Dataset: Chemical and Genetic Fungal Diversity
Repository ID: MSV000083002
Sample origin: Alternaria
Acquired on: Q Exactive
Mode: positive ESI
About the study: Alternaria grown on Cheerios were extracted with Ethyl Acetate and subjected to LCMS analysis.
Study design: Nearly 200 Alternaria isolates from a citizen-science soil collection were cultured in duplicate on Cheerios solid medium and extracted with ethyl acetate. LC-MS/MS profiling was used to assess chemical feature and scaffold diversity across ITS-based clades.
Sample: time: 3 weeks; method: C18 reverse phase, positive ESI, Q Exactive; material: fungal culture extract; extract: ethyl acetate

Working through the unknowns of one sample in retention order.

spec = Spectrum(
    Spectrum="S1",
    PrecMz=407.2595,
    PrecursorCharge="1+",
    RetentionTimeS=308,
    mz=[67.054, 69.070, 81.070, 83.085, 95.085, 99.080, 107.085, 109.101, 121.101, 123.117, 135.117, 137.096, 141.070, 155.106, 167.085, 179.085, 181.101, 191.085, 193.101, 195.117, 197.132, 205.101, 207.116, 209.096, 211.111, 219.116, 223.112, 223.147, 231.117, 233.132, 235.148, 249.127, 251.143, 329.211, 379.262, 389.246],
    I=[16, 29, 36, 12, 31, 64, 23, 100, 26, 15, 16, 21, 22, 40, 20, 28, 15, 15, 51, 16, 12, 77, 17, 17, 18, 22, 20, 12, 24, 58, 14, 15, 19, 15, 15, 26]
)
Low-mass fragments fit 155.106 C9H15O2+, 121.101 C9H13+, 109.101 C8H13+, 107.085 C8H11+, 99.080 C6H11O+, 95.085 C7H11+, 81.070 C6H9+, 69.070 C5H9+. Formula candidates: C24H39O3S+, score 0.08. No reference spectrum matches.

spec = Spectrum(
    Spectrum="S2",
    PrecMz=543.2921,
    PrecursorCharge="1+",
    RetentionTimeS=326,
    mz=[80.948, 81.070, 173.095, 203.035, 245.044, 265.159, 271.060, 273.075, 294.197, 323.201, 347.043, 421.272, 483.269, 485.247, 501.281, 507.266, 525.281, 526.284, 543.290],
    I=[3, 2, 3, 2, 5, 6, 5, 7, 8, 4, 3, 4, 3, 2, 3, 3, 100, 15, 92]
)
Neutral losses: H2O to 525.281. Best ion formula, uncertain: C29H44NaO8+. Another ion of the same compound would help confirm this.

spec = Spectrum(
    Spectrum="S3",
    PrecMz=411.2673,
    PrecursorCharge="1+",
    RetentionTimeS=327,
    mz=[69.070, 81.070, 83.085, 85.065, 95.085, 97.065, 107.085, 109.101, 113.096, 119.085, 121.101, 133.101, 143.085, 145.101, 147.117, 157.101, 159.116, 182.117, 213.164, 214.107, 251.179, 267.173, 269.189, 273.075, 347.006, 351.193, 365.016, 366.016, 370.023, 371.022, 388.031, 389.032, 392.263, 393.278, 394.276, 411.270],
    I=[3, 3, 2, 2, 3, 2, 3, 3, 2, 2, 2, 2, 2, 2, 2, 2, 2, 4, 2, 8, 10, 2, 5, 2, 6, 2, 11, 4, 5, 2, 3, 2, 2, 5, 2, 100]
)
Low-mass fragments fit 145.101 C11H13+, 143.085 C11H11+, 109.101 C8H13+, 107.085 C8H11+, 95.085 C7H11+, 85.065 C5H9O+, 81.070 C6H9+, 69.070 C5H9+. No confident formula. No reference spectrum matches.

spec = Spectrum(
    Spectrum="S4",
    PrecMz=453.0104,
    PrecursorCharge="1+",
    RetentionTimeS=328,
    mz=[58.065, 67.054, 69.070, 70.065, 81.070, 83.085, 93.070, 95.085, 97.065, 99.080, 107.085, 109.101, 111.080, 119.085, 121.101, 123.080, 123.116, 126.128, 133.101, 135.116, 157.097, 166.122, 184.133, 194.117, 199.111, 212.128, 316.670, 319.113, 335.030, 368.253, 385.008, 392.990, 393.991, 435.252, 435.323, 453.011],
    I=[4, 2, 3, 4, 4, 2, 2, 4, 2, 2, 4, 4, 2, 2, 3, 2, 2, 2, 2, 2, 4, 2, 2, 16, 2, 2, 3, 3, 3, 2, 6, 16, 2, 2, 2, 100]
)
Neutral losses: C2H4O2 to 392.990. Low-mass fragments fit 157.097 C7H13N2O2+, 109.101 C8H13+, 107.085 C8H11+, 95.085 C7H11+, 81.070 C6H9+, 70.065 C4H8N+, 69.070 C5H9+, 58.065 C3H8N+. No confident formula. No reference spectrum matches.

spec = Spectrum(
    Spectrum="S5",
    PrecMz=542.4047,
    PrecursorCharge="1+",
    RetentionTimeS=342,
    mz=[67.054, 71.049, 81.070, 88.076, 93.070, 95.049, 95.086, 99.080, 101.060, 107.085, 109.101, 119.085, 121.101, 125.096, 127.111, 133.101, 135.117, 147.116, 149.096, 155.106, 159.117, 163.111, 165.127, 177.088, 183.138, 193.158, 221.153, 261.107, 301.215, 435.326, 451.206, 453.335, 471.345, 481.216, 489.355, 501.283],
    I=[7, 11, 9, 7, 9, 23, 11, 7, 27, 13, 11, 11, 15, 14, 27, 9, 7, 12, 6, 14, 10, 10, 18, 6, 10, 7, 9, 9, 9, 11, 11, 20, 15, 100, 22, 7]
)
Best ion formula, uncertain: C30H56NO7+. Another ion of the same compound would help confirm this.

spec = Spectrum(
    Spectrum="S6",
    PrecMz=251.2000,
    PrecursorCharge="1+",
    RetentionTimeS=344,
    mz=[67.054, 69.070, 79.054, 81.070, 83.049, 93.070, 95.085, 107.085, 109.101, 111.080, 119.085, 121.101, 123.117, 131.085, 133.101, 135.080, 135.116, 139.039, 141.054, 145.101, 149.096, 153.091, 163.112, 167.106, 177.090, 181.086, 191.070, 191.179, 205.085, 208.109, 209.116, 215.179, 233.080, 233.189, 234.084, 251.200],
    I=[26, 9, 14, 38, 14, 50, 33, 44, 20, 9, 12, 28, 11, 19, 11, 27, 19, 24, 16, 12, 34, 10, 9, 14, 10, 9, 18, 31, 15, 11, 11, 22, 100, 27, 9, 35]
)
Neutral losses: H2O to 233.189, 2 H2O to 215.179, C2H4O2 to 191.179. Composition C16H27O2+; not identified further.

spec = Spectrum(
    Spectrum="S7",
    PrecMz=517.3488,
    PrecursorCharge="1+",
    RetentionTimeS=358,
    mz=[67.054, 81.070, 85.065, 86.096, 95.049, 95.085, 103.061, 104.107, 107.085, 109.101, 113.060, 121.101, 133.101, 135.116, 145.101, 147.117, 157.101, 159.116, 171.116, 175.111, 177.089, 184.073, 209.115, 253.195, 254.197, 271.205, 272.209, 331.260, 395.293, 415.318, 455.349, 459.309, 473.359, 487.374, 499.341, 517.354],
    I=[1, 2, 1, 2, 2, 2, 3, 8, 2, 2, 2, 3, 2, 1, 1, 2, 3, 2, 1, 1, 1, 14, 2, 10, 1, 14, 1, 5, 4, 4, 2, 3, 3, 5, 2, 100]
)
Neutral losses: CO2 to 473.359. Low-mass fragments fit 159.116 C12H15+, 157.101 C12H13+, 147.117 C11H15+, 121.101 C9H13+, 107.085 C8H11+, 104.107 C5H14NO+, 95.049 C6H7O+, 86.096 C5H12N+. No confident formula. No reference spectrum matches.

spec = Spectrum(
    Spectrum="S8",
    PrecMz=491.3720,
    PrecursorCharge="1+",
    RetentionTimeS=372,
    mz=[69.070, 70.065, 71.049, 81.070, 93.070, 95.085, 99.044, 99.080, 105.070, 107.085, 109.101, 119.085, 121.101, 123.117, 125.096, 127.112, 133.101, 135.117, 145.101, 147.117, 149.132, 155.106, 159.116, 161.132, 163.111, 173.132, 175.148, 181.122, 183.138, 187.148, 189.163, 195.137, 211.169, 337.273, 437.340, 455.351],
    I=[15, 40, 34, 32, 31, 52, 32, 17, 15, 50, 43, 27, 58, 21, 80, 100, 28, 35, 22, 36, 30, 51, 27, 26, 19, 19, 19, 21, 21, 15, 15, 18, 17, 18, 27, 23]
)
Neutral losses: 2 H2O to 455.351, 3 H2O to 437.340. Low-mass fragments fit 155.106 C9H15O2+, 127.112 C8H15O+, 125.096 C8H13O+, 121.101 C9H13+, 109.101 C8H13+, 107.085 C8H11+, 95.085 C7H11+, 70.065 C4H8N+. No confident formula. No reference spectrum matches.

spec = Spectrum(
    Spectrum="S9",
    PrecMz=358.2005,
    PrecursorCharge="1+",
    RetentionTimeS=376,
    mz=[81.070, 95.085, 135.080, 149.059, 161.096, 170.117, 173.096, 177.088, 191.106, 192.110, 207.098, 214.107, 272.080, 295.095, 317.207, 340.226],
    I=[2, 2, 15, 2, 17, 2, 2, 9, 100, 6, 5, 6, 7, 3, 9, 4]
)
Likely Bisphenol A diglycidyl ether, CC(C)(c1ccc(OCC2CO2)cc1)c1ccc(OCC2CO2)cc1 (C21H24O4, [M+NH4]+). Class: Benzene and substituted derivatives.
Candidates for C21H24O4 [M+NH4]+, with the chance of each: Bisphenol A diglycidyl ether, CC(C)(c1ccc(OCC2CO2)cc1)c1ccc(OCC2CO2)cc1 0.86; none of these 0.14

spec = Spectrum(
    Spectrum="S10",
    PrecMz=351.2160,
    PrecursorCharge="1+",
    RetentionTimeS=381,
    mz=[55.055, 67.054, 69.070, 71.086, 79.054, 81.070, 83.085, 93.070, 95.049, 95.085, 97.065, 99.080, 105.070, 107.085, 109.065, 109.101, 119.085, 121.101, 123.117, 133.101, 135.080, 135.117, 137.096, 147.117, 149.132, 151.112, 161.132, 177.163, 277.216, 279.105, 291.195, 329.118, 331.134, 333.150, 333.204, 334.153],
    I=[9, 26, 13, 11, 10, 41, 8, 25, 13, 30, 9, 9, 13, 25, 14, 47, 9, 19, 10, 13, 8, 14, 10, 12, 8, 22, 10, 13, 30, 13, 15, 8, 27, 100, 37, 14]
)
Neutral losses: C2H4O2 to 291.195, C2H2O3 to 277.216. C20H31O5+; most likely C20H30O5 as [M+H]+. No structure assigned.

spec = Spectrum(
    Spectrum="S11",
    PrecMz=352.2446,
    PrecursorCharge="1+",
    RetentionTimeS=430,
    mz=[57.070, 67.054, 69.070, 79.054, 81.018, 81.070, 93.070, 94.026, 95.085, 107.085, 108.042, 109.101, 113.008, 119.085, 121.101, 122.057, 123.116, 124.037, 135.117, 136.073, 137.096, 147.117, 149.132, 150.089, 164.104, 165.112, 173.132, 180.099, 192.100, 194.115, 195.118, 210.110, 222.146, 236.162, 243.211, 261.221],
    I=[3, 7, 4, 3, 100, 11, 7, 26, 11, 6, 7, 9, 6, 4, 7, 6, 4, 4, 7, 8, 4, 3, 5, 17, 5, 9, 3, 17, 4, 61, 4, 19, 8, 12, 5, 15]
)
Fragment formulas: 194.115 C9H17NNaO2+, 81.018 CH5O4+. C18H35NNaO4+; most likely C18H35NO4 as [M+Na]+. No structure assigned.
Candidates for C18H35NO4 [M+Na]+, with the chance of each: CCCCCCCCC1OOC(CCCCCCCC(N)=O)O1 (in silico) 0.19; none of these 0.81

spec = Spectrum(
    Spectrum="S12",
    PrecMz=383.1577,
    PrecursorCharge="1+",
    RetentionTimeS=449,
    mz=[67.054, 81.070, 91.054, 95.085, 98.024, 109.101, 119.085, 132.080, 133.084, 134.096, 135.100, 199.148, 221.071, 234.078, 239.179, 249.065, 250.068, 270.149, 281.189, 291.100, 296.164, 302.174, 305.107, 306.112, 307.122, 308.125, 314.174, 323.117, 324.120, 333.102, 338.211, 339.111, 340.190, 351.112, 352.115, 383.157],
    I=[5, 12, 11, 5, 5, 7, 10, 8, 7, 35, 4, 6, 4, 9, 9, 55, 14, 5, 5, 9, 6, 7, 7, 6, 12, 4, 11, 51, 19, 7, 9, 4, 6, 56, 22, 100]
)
Low-mass fragments fit 134.096 C9H12N+, 132.080 C9H10N+, 119.085 C9H11+, 109.101 C8H13+, 98.024 C4H4NO2+, 95.085 C7H11+, 91.054 C7H7+, 81.070 C6H9+. No confident formula. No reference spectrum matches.

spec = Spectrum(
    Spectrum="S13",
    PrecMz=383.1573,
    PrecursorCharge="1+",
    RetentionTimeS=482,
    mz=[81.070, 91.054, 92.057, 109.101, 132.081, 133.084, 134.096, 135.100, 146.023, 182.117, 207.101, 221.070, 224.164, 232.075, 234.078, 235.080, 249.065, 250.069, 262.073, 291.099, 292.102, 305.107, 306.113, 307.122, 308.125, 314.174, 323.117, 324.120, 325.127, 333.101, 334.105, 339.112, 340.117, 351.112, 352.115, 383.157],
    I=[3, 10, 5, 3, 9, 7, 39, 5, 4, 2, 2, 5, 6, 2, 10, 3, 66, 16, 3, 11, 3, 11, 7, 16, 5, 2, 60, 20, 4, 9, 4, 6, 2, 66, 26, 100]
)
Low-mass fragments fit 134.096 C9H12N+, 132.081 C9H10N+, 91.054 C7H7+. No confident formula. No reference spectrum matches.

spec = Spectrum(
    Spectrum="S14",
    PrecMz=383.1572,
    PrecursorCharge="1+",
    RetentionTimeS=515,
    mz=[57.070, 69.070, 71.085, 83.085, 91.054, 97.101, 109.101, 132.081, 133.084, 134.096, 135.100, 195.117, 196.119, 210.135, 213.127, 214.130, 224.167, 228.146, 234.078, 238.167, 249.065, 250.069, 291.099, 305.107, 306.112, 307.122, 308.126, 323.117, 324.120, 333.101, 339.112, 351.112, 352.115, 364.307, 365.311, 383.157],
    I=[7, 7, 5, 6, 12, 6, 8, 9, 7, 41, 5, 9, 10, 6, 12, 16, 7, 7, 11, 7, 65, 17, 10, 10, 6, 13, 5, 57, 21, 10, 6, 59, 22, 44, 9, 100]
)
Low-mass fragments fit 134.096 C9H12N+, 132.081 C9H10N+, 109.101 C8H13+, 97.101 C7H13+, 91.054 C7H7+, 83.085 C6H11+, 69.070 C5H9+, 57.070 C4H9+. No confident formula. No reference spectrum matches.

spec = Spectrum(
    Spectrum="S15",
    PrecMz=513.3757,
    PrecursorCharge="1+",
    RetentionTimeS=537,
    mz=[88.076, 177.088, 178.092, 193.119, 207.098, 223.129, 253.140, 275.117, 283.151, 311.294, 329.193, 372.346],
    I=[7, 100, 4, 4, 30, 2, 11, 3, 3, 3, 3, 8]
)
Best ion formula, uncertain: C32H50NO4+. The selected precursor is its M+1 isotope peak.

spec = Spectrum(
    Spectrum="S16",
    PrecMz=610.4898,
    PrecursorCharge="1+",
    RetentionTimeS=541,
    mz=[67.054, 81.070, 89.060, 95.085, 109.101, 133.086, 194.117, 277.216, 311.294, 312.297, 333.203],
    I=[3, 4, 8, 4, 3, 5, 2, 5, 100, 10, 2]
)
Peaks explained: 311.294 C20H39O2+, 277.216 C18H29O2+, 95.085 C7H11+, 81.070 C6H9+. Tentatively CCCCCCCCCCCCCCCCCC(=O)OCCOCCOCCOCCOCCOCCOCCO or a related isomer (C32H64O9, [M+NH4]+).
Candidates for C32H64O9 [M+NH4]+, with the chance of each: CCCCCCCCCCCCCCCCCC(=O)OCCOCCOCCOCCOCCOCCOCCO 0.66; none of these 0.34
